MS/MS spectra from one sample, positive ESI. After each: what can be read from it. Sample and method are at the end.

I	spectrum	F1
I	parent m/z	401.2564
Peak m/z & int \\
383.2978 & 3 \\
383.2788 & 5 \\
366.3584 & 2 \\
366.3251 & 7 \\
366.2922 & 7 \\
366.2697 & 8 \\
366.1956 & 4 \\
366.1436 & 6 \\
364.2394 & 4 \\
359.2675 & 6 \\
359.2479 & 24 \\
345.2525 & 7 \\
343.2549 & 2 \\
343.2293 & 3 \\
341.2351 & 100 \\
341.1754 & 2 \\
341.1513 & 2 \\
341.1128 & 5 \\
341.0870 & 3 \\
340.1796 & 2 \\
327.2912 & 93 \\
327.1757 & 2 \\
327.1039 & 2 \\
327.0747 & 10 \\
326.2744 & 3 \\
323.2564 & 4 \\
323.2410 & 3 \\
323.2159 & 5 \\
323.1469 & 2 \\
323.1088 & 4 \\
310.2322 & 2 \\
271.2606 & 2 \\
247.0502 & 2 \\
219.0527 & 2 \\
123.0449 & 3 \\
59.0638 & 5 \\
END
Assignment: Precursor loses C2H2O to 359.2479, C2H4O2 to 341.2351. No formula scored well. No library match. Retention 3.2 min.

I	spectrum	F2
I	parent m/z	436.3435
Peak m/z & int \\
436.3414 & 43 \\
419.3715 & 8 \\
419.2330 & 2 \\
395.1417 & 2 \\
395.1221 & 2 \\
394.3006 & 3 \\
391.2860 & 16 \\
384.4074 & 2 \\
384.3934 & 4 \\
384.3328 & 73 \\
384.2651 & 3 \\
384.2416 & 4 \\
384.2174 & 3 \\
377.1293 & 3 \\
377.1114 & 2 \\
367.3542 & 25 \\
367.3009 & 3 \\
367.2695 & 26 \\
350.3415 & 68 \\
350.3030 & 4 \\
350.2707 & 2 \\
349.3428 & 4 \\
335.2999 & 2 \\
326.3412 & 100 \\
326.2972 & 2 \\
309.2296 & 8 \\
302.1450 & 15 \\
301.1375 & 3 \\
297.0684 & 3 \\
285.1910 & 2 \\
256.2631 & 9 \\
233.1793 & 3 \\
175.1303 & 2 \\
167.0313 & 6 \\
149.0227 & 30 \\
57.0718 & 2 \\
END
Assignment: Tentative composition C26H46NO4+. A better scan would help confirm this. Retention 4.1 min.

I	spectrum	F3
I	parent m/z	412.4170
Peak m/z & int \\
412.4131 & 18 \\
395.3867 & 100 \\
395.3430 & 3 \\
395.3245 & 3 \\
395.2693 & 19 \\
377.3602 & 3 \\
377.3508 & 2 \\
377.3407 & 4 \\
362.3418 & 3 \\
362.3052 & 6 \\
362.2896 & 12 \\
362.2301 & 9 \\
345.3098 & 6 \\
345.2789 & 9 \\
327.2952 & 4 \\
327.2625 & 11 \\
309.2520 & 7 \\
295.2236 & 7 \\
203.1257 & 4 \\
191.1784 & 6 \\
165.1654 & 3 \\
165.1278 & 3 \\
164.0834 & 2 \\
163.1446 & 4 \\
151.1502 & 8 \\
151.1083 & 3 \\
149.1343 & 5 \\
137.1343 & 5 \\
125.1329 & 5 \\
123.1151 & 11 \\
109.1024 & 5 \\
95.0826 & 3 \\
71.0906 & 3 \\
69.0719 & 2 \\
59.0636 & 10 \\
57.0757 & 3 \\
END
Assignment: Tentative composition C26H54NO2+. A better scan would help confirm this. Retention 3.8 min.
Peaks:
- 412.4131 = precursor
- 395.3867 = C26H51O2+
- 125.1329 = C9H17+

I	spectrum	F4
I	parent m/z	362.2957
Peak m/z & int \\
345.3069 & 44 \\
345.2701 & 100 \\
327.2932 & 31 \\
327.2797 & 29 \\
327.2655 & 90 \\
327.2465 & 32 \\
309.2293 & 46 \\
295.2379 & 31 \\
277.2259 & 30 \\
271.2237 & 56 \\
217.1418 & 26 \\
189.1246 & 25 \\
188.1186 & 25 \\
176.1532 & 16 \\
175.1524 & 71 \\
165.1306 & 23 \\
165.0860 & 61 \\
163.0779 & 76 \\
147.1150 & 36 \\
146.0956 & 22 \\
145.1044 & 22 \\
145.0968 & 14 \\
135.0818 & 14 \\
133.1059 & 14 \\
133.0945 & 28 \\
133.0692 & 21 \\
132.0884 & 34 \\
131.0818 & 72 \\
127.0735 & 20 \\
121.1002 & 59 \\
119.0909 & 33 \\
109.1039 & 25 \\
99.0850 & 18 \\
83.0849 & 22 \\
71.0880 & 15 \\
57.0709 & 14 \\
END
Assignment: Precursor loses NH3 to 345.2701. Fragments with one fitting formula: 145.0968 C6H13N2O2+, 83.0849 C6H11+, 57.0709 C4H9+. No formula scored well. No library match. Retention 3.8 min.

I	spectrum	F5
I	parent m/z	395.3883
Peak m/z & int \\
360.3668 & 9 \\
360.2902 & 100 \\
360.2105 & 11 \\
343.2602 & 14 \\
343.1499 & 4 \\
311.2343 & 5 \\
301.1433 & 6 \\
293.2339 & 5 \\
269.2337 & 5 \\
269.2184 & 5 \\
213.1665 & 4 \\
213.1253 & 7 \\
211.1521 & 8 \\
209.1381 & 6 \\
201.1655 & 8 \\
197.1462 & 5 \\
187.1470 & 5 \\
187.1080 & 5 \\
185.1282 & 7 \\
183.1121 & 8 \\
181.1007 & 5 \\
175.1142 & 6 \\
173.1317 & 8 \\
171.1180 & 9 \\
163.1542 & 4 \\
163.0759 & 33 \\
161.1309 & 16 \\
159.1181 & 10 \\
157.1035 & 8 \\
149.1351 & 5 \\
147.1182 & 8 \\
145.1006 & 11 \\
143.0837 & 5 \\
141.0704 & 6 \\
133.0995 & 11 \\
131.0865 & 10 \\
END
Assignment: Fragments with one fitting formula: 171.1180 C13H15+, 145.1006 C11H13+, 141.0704 C11H9+, 131.0865 C10H11+. No formula scored well. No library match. Retention 3.7 min.

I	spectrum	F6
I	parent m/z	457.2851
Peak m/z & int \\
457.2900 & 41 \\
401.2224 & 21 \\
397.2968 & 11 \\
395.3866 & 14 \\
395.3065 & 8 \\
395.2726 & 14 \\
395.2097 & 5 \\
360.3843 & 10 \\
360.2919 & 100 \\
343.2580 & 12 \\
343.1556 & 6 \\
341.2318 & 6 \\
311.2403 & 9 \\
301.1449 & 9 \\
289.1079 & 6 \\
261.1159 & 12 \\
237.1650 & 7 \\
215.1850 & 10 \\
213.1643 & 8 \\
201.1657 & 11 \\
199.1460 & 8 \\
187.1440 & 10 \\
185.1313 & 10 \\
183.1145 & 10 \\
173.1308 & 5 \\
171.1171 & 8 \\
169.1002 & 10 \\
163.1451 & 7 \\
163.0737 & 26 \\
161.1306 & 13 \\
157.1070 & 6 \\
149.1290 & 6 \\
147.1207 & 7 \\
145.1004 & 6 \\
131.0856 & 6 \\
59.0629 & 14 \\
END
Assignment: Precursor loses C4H8 to 401.2224. Fragments with one fitting formula: 171.1171 C13H15+, 131.0856 C10H11+. No formula scored well. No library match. Retention 3.7 min.

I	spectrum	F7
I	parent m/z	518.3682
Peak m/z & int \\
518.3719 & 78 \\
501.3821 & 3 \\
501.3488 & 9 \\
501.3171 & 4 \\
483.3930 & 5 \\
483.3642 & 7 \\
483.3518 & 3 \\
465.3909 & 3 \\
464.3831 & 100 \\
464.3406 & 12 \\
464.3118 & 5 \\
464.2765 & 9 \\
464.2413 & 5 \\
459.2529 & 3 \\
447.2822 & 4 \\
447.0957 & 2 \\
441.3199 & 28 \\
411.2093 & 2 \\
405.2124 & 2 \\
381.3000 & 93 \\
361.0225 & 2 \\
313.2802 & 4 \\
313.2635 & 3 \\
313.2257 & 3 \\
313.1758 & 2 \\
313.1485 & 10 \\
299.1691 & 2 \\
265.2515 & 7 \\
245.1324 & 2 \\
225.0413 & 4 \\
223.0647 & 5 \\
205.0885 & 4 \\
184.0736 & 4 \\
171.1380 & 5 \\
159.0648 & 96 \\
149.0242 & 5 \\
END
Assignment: Tentative composition C27H52NO8+. Retention 3.4 min.
Peaks:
- 518.3719 = precursor
- 441.3199 = C25H45O6+
- 381.3000 = C23H41O4+
- 265.2515 = C18H33O+
- 171.1380 = C10H19O2+
- 159.0648 = C7H11O4+
- 149.0242 = C8H5O3+
Structure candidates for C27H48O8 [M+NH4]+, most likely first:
- 2,3-diacetyloxypropyl 12-acetyloxyoctadecanoate, CCCCCCC(CCCCCCCCCCC(=O)OCC(COC(C)=O)OC(C)=O)OC(C)=O (0.22)
- 1,3-diacetyloxypropan-2-yl 10-acetyloxyoctadecanoate, CCCCCCCCC(CCCCCCCCC(=O)OC(COC(C)=O)COC(C)=O)OC(C)=O (0.07)
- 2,3-diacetyloxypropyl 10-acetyloxyoctadecanoate, CCCCCCCCC(CCCCCCCCC(=O)OCC(COC(C)=O)OC(C)=O)OC(C)=O (0.06)
- 2,3-diacetyloxypropyl 9-acetyloxyoctadecanoate, CCCCCCCCCC(CCCCCCCC(=O)OCC(COC(C)=O)OC(C)=O)OC(C)=O (0.06)
- 1,3-diacetyloxypropan-2-yl 9-acetyloxyoctadecanoate, CCCCCCCCCC(CCCCCCCC(=O)OC(COC(C)=O)COC(C)=O)OC(C)=O (0.04)
- other (0.55)

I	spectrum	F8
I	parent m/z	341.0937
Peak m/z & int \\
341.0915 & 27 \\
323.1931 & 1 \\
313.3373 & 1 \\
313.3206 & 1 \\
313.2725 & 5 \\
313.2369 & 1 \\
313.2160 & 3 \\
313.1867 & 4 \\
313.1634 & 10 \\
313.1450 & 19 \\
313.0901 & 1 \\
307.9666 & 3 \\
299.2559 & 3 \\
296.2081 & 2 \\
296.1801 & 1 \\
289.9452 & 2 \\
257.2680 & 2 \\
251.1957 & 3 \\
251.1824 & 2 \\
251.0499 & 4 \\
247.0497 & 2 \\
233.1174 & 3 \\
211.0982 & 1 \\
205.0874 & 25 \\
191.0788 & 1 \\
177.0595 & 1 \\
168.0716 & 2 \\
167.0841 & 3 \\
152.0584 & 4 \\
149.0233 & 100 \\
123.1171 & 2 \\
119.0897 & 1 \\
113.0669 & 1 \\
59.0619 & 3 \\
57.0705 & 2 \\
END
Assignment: Candidate ion formulas, none certain: C19H18O4P+ (44% of fragment height). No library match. Retention 3.6 min.

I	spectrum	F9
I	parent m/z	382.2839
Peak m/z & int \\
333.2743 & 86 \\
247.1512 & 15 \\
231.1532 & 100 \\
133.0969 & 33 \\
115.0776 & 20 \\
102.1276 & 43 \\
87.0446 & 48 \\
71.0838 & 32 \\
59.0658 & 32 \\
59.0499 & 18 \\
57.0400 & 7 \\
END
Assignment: Fragments with one fitting formula: 133.0969 C5H13N2O2+, 102.1276 C6H16N+, 87.0446 C4H7O2+, 59.0499 C3H7O+. No formula scored well. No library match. Retention 3.5 min.

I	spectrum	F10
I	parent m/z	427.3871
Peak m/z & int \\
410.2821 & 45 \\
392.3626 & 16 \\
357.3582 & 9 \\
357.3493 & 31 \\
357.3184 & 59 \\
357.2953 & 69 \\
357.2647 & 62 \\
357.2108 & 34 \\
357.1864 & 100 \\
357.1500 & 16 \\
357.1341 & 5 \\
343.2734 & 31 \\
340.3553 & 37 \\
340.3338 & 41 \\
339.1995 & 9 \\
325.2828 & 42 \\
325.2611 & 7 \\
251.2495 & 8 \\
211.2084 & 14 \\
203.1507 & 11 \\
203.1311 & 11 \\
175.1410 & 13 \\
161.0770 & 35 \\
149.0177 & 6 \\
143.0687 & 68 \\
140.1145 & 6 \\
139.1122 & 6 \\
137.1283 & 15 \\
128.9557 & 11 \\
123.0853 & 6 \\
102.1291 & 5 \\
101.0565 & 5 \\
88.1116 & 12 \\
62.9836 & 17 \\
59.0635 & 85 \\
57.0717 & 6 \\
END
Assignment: Fragments with one fitting formula: 139.1122 C9H15O+, 88.1116 C5H14N+. No formula scored well. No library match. Retention 4.1 min.

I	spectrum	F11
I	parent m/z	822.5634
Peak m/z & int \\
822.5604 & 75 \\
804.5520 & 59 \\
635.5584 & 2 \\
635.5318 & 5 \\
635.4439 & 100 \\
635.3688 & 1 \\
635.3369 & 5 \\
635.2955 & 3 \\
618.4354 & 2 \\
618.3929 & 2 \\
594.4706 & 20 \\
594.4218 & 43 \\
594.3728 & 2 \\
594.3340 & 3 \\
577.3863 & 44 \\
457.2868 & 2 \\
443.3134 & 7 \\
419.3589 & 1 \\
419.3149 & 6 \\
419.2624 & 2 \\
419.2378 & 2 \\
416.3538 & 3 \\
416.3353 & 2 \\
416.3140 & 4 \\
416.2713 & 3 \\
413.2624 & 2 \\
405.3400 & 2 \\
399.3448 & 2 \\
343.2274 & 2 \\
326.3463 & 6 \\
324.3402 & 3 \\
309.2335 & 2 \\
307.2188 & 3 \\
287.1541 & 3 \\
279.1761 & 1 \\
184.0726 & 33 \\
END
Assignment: Tentative composition C46H81NO9P+. Retention 4.3 min.
Peaks:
- 822.5604 = precursor
- 804.5520 = C46H79NO8P+
- 635.4439 = C37H64O6P+
- 577.3863 = C30H58O8P+
- 419.3149 = C26H43O4+
- 184.0726 = C5H15NO4P+

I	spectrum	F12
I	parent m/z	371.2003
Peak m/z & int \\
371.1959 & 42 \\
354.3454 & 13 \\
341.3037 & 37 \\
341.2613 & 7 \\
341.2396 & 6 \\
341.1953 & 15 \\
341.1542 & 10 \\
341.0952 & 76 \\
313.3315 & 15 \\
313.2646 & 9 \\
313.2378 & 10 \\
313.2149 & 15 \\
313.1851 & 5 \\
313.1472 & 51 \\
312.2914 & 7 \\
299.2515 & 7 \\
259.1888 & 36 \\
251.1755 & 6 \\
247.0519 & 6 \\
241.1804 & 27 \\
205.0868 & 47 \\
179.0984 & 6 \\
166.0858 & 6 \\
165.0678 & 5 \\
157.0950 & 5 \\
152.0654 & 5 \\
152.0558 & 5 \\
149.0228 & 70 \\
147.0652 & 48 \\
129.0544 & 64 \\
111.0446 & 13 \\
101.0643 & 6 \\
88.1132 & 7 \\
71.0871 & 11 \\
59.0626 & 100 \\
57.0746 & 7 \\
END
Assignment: Fragments with one fitting formula: 111.0446 C6H7O2+, 88.1132 C5H14N+. No formula scored well. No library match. Retention 3.6 min.

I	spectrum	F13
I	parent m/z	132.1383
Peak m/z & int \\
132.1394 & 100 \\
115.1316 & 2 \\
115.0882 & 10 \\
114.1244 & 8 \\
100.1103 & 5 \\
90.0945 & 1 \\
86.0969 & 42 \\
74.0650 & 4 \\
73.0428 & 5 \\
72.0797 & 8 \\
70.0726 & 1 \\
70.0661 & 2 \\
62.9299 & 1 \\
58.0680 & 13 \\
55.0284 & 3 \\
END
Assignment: Tentative composition C7H18NO+. The call may need more than this one scan. Retention 3.8 min.

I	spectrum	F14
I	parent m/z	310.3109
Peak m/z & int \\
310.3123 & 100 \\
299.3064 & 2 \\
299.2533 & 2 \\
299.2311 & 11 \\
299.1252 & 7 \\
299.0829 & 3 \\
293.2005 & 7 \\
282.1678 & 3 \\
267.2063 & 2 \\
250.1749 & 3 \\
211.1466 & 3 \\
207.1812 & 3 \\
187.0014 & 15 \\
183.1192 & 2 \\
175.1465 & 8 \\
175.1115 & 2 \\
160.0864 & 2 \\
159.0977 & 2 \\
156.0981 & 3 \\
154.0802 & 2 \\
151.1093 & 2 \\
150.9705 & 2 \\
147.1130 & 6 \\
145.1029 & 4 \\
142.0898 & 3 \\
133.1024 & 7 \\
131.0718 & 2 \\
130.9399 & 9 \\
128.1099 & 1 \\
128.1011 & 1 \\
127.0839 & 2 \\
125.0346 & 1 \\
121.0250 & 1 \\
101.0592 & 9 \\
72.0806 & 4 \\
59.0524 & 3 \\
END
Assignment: Fragments with one fitting formula: 72.0806 C4H10N+. No formula scored well. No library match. Retention 3.8 min.

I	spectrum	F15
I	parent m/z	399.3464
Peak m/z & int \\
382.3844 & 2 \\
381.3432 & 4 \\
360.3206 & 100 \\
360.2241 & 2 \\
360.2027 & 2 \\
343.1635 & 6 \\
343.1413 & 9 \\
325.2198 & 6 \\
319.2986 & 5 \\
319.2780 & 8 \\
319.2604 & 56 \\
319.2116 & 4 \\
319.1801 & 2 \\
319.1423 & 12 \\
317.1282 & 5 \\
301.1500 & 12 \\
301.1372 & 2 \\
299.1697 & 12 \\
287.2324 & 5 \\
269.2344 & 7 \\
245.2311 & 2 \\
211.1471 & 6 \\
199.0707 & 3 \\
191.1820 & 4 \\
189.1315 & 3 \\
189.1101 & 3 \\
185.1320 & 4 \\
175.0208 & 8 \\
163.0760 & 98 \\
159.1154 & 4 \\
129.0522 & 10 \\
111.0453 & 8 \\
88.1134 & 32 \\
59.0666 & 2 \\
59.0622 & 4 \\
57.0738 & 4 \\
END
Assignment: Tentative composition C24H47O4+. Retention 3.9 min.

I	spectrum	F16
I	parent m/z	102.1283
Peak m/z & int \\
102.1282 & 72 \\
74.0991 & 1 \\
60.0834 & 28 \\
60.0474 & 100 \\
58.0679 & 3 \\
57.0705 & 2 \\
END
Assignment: Tentative composition C6H16N+. Some main peaks are unassigned, so the spectrum may be mixed. Retention 3.8 min.

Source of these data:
Sample origin: Mus musculus
Sample: time: 1 year old; genotype: wild type; material: retinal tissue
Title: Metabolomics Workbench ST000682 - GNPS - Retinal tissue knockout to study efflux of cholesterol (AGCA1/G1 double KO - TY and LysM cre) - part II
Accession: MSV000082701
